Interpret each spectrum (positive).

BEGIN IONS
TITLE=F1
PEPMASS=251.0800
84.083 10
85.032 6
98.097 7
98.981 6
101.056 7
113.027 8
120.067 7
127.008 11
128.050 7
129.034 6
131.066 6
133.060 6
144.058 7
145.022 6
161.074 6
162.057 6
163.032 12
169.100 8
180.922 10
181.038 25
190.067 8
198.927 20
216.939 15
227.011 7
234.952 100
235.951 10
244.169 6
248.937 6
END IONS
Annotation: Low-mass fragments fit 128.050 C9H6N+, 98.097 C6H12N+. Retention time: 107 s.

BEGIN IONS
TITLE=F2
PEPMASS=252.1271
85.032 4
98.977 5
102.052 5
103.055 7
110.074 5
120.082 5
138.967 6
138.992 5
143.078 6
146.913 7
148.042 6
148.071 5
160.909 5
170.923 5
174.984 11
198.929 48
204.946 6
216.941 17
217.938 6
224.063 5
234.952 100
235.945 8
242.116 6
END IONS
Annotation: Reads as inorganic or metal-containing ion. (p = 0.80). Retention time: 123 s.

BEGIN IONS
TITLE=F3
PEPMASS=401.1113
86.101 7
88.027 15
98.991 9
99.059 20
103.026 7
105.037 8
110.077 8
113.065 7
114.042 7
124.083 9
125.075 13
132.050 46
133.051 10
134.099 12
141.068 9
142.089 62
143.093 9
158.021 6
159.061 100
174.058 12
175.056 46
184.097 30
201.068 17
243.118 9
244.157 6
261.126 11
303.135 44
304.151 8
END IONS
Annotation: Mass differences fit H3PO4 to 303.135. Retention time: 159 s.

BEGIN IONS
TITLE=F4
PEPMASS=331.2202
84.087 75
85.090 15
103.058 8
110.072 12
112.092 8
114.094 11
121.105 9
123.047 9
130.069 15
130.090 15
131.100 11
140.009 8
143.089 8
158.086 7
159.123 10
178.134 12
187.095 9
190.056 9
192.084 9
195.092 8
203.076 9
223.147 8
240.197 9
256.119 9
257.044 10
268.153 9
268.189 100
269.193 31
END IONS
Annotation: No annotation. Retention time: 163 s.

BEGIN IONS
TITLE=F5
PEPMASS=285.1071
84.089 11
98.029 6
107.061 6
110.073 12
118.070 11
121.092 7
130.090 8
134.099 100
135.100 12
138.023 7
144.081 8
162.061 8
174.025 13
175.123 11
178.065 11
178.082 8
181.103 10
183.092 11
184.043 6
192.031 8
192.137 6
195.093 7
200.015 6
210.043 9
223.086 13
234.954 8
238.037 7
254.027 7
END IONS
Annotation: Low-mass fragments fit 144.081 C10H10N+. Retention time: 176 s.

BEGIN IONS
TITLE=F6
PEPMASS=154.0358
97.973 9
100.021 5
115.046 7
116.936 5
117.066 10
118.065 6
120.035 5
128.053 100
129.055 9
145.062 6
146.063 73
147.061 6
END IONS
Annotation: Not annotated. Retention time: 189 s.

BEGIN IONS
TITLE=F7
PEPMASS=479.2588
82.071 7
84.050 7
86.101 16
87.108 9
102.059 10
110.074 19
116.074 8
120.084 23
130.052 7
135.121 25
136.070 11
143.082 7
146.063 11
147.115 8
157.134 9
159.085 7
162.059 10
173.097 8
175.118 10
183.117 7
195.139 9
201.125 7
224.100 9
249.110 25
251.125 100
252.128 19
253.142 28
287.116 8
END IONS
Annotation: Tentative composition C24H40NaO8+. (p = 0.60). Retention time: 198 s.

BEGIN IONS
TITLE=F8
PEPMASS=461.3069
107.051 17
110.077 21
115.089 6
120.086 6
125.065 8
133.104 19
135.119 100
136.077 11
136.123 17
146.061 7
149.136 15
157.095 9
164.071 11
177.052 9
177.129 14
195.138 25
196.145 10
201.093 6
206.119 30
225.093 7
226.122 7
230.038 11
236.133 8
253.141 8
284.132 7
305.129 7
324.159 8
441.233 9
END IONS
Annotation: Tentative composition C24H45O8+. Another ion of the same compound would help confirm this. Some main peaks are unassigned, so the spectrum may be mixed. Retention time: 199 s.

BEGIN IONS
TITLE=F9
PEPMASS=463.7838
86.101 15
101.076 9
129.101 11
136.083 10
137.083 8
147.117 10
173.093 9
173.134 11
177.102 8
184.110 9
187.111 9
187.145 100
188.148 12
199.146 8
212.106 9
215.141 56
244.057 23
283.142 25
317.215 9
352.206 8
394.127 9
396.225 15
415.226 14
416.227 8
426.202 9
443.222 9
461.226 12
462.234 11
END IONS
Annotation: Low-mass fragments fit 173.134 C13H17+, 147.117 C11H15+. Retention time: 209 s.

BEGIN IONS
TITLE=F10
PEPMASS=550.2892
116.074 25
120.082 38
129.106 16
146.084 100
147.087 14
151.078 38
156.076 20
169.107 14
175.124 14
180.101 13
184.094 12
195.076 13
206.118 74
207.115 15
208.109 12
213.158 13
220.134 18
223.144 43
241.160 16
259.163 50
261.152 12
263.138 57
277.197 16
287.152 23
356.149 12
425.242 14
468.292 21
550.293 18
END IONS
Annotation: Low-mass fragments fit 120.082 C8H10N+. Possible markers: 120.082 (phenylalanine immonium). Retention time: 220 s.

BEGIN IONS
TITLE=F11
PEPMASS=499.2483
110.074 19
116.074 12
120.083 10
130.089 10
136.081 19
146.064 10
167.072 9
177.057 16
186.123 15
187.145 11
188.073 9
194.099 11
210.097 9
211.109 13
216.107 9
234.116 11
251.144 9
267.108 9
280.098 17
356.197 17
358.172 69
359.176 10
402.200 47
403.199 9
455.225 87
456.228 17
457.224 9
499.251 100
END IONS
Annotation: C24H36N4NaO6+; most likely C24H36N4O6 as [M+Na]+. No structure assigned. Another ion of the same compound would help confirm this. (p = 0.83). Retention time: 221 s.

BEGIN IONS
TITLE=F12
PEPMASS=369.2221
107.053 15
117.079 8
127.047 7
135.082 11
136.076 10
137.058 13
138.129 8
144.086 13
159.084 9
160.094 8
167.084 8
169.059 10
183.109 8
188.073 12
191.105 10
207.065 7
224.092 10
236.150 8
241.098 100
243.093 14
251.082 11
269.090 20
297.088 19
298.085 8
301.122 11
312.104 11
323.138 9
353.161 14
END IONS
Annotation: Low-mass fragments fit 138.129 C9H16N+, 135.082 C9H11O+. Retention time: 234 s.

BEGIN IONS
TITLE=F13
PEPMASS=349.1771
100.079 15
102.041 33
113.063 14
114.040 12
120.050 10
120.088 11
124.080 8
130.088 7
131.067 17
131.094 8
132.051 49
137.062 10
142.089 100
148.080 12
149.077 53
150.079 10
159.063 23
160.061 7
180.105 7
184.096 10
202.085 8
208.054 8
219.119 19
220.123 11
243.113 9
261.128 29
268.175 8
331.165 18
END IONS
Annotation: Assigned ions: 261.128 C11H21N2O3S+, 219.119 C14H19S+. Tentative composition C15H29N2O5S+. Some main peaks are unassigned, so the spectrum may be mixed. Retention time: 235 s.

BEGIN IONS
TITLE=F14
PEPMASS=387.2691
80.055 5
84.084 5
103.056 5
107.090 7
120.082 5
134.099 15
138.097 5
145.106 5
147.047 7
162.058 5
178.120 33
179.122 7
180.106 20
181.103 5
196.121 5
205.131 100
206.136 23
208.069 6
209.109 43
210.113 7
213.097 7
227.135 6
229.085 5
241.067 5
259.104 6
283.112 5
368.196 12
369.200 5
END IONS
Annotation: Tentative composition C21H39O6+. The call may need more than this one scan. Some main peaks are unassigned, so the spectrum may be mixed. Retention time: 238 s.

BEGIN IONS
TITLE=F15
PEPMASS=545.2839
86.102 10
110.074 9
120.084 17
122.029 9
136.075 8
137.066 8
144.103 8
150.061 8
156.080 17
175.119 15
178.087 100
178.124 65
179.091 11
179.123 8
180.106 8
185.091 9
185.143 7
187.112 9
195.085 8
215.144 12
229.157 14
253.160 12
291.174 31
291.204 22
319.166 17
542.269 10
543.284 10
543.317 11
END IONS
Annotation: No confident match or formula. Retention time: 248 s.

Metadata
Organism: Mus musculus
Acquired on: maXis 4G
Sample metadata: extract: methanol-water (7:3); treatment: vehicle; time: time point 1; material: feces
Data set: Bile acids gavage experiment
